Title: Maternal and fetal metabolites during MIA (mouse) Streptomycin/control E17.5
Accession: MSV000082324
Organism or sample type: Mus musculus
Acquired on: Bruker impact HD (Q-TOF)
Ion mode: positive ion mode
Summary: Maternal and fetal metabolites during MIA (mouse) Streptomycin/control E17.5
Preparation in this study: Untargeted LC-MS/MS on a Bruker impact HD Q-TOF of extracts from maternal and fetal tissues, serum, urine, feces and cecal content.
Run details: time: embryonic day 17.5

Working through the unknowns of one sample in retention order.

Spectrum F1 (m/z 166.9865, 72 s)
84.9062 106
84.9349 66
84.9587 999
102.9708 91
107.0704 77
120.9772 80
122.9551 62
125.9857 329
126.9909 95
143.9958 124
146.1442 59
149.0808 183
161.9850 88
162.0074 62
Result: Likely inorganic or metal-containing ion.

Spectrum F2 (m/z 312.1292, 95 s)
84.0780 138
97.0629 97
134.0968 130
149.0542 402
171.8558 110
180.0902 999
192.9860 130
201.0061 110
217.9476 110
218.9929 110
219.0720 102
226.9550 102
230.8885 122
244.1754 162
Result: No confident match or formula.

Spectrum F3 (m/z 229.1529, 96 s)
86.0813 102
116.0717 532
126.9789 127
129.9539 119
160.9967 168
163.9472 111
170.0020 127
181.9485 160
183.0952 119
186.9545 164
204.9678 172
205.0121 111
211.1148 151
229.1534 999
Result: Best ion formula, uncertain: C11H21N2O3+. This scan alone may not settle the call.
